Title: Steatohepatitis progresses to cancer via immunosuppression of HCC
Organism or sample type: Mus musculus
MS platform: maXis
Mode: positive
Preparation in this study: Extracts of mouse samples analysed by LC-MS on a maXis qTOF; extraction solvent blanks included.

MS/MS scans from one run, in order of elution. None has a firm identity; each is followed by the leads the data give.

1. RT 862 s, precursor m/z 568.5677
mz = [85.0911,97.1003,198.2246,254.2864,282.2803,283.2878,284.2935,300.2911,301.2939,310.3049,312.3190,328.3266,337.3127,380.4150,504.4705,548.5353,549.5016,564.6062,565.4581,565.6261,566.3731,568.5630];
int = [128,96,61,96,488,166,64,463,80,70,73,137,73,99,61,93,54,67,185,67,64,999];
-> Best ion formula, uncertain: C36H74NO3+.
Peak formulas, by exact mass: 97.1003 C7H13+ | 198.2246 C13H28N+ | 254.2864 C17H36N+ | 282.2803 C18H36NO+ | 300.2911 C18H38NO2+ | 568.5630 C36H74NO3+ (precursor)

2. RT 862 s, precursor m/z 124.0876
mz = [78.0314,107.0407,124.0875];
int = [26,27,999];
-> The ion is C6H10N3+. This scan alone may not settle the call.

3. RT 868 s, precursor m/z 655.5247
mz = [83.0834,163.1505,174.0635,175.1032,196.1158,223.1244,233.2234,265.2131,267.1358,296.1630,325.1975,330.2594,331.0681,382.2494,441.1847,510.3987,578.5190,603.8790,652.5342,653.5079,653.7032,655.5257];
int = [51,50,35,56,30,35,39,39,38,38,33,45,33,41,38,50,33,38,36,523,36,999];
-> Best ion formula, uncertain: C40H72NaO5+. This scan alone may not settle the call.

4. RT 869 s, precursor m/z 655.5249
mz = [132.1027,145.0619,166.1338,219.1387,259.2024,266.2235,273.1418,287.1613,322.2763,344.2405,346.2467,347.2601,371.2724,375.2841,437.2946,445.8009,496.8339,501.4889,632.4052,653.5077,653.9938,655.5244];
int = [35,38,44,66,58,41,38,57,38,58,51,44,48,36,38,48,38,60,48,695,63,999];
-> Best ion formula, uncertain: C40H72NaO5+. This scan alone may not settle the call.

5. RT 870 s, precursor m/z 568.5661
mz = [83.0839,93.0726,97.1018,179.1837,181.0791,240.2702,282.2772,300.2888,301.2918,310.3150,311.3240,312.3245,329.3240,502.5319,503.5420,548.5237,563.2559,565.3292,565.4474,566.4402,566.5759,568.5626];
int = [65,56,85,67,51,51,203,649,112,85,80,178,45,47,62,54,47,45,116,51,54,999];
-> Best ion formula, uncertain: C36H74NO3+.
Peak formulas, by exact mass: 97.1018 C7H13+ | 240.2702 C16H34N+ | 282.2772 C18H36NO+ | 300.2888 C18H38NO2+ | 310.3150 C20H40NO+ | 312.3245 C20H42NO+ | 502.5319 C35H68N+ | 568.5626 C36H74NO3+ (precursor)

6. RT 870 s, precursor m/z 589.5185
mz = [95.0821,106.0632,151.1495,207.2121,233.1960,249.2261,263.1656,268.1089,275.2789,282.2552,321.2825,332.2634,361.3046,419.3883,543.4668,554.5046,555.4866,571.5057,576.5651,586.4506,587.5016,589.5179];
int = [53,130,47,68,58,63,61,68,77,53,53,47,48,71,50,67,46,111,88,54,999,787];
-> Best ion formula, uncertain: C38H69O4+. This scan alone may not settle the call.

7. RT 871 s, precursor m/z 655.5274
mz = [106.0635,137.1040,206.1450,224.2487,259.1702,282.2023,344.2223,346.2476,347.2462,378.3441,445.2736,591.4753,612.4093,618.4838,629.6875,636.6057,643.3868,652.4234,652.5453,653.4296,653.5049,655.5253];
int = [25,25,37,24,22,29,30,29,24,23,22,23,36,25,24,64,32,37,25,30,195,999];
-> Best ion formula, uncertain: C40H72NaO5+. This scan alone may not settle the call.

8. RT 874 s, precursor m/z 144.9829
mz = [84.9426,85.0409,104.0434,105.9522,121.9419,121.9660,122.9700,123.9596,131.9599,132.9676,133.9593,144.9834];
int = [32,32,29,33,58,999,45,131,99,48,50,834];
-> Best ion formula, uncertain: C5H2N2NaS+. This scan alone may not settle the call. Some main peaks are unassigned, so the spectrum may be mixed.

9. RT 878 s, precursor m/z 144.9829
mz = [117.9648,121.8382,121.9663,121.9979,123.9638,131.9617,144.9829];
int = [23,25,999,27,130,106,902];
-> Best ion formula, uncertain: C5H2N2NaS+. This scan alone may not settle the call. Some main peaks are unassigned, so the spectrum may be mixed.

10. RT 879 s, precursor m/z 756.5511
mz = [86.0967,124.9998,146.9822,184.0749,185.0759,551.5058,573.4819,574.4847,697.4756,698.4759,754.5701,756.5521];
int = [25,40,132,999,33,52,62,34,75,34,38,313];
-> Best ion formula, uncertain: C42H79NO8P+. This scan alone may not settle the call.
Peak formulas, by exact mass: 551.5058 C35H67O4+ | 697.4756 C39H70O8P+ | 756.5521 C42H79NO8P+ (precursor)

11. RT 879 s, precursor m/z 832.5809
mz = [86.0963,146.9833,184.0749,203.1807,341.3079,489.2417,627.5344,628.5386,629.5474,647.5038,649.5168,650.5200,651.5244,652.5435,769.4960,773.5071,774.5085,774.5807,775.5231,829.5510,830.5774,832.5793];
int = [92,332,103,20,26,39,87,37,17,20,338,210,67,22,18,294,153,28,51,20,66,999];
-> Best ion formula, uncertain: C46H84NNaO8P+. Likely class: Glycerophospholipids.
Peak formulas, by exact mass: 86.0963 C5H12N+ | 203.1807 C15H23+ | 341.3079 C21H41O3+ | 489.2417 C25H39NaO6P+ | 773.5071 C43H75NaO8P+ | 774.5085 C42H74NNaO8P+ | 775.5231 C43H77NaO8P+

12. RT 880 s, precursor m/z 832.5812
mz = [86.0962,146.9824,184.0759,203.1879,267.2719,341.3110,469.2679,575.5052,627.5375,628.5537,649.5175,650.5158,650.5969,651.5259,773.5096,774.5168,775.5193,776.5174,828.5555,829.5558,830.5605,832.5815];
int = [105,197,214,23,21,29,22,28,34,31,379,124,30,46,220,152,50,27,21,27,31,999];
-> Best ion formula, uncertain: C46H84NNaO8P+. Likely class: Glycerophospholipids.
Peak formulas, by exact mass: 86.0962 C5H12N+ | 146.9824 C2H5NaO4P+ | 267.2719 C18H35O+ | 469.2679 C23H43NaO6P+ | 773.5096 C43H75NaO8P+ | 776.5174 C42H76NNaO8P+ | 832.5815 C46H84NNaO8P+ (precursor)

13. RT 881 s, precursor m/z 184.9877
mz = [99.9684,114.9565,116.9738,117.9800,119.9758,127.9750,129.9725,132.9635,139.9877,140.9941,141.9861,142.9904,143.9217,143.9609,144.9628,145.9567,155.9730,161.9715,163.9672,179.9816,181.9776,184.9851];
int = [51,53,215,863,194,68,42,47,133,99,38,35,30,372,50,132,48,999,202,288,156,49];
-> Likely inorganic or metal-containing ion.

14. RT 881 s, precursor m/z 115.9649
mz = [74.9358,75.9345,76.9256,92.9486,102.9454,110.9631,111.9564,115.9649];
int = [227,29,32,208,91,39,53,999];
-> Likely inorganic or metal-containing ion.

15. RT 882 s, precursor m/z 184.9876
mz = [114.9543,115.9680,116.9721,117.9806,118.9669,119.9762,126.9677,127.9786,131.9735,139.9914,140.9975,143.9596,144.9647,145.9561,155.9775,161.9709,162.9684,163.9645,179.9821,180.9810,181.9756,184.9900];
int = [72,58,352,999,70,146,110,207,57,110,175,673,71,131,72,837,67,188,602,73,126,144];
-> Likely inorganic or metal-containing ion.

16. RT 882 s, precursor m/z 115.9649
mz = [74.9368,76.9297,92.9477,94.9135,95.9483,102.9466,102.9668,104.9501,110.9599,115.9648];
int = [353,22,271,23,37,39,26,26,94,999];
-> Likely inorganic or metal-containing ion.

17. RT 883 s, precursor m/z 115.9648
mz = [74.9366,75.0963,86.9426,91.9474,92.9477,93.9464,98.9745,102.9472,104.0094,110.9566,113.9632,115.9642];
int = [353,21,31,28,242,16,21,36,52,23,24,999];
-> Likely inorganic or metal-containing ion.

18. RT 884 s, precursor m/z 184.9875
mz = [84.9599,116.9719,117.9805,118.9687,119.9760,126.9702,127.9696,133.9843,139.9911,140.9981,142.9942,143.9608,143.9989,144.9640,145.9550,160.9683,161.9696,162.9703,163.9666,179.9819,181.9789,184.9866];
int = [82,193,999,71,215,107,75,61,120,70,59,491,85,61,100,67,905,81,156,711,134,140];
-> Likely inorganic or metal-containing ion.

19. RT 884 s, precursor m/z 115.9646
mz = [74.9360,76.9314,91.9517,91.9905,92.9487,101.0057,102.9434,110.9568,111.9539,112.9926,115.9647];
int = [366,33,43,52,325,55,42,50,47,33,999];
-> Likely inorganic or metal-containing ion.

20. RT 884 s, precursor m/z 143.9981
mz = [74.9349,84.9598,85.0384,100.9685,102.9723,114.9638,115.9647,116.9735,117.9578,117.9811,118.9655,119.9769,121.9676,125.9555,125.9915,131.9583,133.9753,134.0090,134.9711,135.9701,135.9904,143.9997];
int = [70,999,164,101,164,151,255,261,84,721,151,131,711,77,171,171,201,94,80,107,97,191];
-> Likely inorganic or metal-containing ion.

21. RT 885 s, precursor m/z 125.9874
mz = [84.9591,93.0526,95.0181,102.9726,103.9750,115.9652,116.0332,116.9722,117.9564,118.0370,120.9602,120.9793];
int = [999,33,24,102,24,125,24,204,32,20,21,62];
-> Likely inorganic or metal-containing ion.

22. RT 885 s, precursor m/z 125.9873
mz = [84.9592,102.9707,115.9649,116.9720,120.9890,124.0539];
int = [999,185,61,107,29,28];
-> Likely inorganic or metal-containing ion. This scan alone may not settle the call.
